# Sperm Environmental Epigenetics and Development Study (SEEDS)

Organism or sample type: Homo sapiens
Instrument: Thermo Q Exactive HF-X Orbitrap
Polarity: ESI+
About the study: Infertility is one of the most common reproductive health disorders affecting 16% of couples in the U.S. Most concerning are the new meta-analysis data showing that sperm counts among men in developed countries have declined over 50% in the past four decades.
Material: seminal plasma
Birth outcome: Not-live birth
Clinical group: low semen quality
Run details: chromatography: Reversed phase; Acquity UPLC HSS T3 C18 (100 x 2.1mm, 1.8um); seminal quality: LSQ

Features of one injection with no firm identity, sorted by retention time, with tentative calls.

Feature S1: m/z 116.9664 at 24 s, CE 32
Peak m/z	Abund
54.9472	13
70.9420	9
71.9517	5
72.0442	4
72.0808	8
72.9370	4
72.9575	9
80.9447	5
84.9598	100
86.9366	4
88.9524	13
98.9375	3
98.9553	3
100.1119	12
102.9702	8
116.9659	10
Reads as inorganic or metal-containing ion. Estimated probability 0.80. The spectrum may be mixed.

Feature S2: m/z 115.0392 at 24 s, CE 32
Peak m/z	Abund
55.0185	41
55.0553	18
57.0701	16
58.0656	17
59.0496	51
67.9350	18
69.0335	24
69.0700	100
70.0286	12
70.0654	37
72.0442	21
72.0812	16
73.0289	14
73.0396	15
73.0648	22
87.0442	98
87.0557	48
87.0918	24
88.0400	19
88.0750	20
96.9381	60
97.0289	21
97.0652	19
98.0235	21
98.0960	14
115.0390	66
Neutral losses: CO to 87.0442, C2H4O2 to 55.0185. Low-mass fragments fit 97.0289 C5H5O2+, 87.0442 C4H7O2+, 73.0396 C2H5N2O+, 73.0289 C3H5O2+, 70.0286 C3H4NO+, 69.0335 C4H5O+, 59.0496 C3H7O+. The spectrum may be mixed.

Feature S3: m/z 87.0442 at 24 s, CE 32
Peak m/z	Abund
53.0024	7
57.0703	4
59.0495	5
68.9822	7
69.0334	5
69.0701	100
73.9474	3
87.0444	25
Ion formula C4H7O2+; adduct and structure open. Possibly formed in the source. Some main peaks are unassigned, so the spectrum may be mixed. The spectrum may be mixed.

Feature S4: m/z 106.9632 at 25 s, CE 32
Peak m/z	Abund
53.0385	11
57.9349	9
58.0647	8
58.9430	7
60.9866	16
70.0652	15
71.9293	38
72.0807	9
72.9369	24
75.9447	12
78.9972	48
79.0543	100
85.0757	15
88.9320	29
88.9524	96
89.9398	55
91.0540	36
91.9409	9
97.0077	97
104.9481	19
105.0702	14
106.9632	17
Reads as inorganic or metal-containing ion. Estimated probability 0.80. The spectrum may be mixed.

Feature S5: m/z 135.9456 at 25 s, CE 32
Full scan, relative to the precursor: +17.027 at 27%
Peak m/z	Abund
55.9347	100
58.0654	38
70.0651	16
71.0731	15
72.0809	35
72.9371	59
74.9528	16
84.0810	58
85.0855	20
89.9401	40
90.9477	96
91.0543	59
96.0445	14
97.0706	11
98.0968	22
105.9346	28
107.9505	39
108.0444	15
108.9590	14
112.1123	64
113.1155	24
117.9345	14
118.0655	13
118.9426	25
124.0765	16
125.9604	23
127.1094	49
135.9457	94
Reads as inorganic or metal-containing ion. A better scan would help confirm this. Estimated probability 0.78.

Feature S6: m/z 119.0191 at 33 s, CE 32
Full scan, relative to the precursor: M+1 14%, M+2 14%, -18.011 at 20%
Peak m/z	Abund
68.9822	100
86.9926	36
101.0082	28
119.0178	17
Reads as magnesium adduct ion (MgC2H7O4+). Estimated probability 0.69.

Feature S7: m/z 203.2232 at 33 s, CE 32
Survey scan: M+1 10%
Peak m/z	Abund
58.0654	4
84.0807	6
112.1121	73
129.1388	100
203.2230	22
Ion C10H27N4+, likely [M+H]+ of C10H26N4; structure open. Class: Organonitrogen compounds. Estimated probability 1.00.
Fragment ions: 203.2230 = C10H27N4+ (precursor); 129.1388 = C7H17N2+ (C3H10N2 lost); 84.0807 = C5H10N+ (C5H17N3 lost)
Ranked candidates for C10H26N4 [M+H]+: 0.30 Spermine, NCCCNCCCCNCCCN; 0.70 not listed

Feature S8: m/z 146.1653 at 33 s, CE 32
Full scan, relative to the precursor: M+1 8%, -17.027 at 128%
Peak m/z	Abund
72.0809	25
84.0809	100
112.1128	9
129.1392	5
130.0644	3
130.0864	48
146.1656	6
spermidine, NCCCCNCCCN; C7H19N3, [M+H]+. No standard was run. Some main peaks are unassigned, so the spectrum may be mixed.

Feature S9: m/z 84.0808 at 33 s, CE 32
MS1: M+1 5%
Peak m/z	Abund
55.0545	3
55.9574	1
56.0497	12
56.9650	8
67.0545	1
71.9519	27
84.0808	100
Ion formula probably C5H10N+.

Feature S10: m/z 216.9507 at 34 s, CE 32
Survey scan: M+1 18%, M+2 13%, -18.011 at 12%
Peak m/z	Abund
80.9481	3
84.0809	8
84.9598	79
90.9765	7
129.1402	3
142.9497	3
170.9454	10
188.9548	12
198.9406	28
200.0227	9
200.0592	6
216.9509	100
Reads as inorganic or metal-containing ion. Estimated probability 0.80.

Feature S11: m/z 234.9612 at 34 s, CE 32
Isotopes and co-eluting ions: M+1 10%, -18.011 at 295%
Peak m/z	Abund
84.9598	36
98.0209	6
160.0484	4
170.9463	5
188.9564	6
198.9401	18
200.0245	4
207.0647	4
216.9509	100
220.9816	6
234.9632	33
Reads as inorganic or metal-containing ion. Estimated probability 0.80.

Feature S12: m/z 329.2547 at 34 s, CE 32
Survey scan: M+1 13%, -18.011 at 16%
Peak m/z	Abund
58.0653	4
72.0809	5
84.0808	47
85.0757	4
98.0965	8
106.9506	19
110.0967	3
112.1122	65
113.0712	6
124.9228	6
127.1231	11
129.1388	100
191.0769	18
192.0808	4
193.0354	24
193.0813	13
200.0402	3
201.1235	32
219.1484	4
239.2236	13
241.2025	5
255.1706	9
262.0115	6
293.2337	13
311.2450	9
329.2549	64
Ion formula probably C16H33N4O3+. Estimated probability 0.59.
Fragment ions: 329.2549 = C16H33N4O3+ (precursor); 311.2450 = C16H31N4O2+ (H2O lost); 293.2337 = C16H29N4O+ (2 H2O lost); 255.1706 = C13H23N2O3+ (C3H10N2 lost); 241.2025 = C12H25N4O+ (C4H8O2 lost); 239.2236 = C13H27N4+ (C3H6O3 lost); 219.1484 = C13H19N2O+ (C3H14N2O2 lost); 201.1235 = C9H17N2O3+ (C7H16N2 lost); 129.1388 = C7H17N2+; 127.1231 = C7H15N2+; 113.0712 = C5H9N2O+; 112.1122 = C7H14N+; 98.0965 = C6H12N+; 85.0757 = C4H9N2+; 84.0808 = C5H10N+; 72.0809 = C4H10N+; 58.0653 = C3H8N+

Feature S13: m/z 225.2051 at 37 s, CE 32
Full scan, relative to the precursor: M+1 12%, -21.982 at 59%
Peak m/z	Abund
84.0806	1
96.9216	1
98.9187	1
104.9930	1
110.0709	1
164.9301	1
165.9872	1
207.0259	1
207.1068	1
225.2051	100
Ion formula C10H26N4Na+; adduct and structure open. This ion alone may not settle the call.

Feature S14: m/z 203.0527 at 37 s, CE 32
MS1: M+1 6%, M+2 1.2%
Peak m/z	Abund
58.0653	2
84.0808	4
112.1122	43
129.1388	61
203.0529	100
No annotation.

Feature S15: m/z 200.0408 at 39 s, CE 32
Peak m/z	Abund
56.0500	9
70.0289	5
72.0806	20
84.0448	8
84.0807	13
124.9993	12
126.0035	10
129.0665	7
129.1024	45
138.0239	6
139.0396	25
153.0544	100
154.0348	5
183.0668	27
Low-mass fragments fit 129.0665 C5H9N2O2+.

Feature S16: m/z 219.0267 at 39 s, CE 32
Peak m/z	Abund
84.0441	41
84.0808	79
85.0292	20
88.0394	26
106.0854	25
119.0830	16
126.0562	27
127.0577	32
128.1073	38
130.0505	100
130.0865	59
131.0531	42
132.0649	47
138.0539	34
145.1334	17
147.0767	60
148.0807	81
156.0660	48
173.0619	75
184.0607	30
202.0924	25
Low-mass fragments fit 130.0505 C5H8NO3+, 88.0394 C3H6NO2+, 84.0441 C4H6NO+. Often a marker: 84.0441 (glutamate or glutamine fragment); isomers are possible.

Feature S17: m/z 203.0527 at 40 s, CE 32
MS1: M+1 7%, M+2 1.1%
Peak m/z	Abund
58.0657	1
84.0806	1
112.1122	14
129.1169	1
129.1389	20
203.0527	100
No confident match or formula.

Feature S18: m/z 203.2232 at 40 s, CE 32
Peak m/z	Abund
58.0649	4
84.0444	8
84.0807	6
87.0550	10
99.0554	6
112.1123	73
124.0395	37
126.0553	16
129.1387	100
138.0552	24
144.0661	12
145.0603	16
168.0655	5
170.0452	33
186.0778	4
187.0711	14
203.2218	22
Tentatively Spermine, NCCCNCCCCNCCCN (C10H26N4, [M+H]+). The spectrum may be mixed.

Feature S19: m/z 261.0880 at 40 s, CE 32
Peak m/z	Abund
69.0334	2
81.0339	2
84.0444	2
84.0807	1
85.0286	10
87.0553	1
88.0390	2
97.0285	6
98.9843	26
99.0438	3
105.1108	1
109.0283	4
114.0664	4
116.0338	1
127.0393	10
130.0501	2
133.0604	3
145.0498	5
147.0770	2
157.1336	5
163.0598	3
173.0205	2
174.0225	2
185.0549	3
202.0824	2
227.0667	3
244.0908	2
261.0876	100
Low-mass fragments fit 145.0498 C6H9O4+, 127.0393 C6H7O3+, 116.0338 C4H6NO3+, 114.0664 C4H8N3O+, 109.0283 C6H5O2+, 99.0438 C5H7O2+, 97.0285 C5H5O2+, 88.0390 C3H6NO2+, 87.0553 C3H7N2O+, 85.0286 C4H5O2+, 84.0444 C4H6NO+, 81.0339 C5H5O+, 69.0334 C4H5O+. Ranked ion formulas (unconfirmed): C8H18N2NaO4S+ 0.26. The spectrum may be mixed.
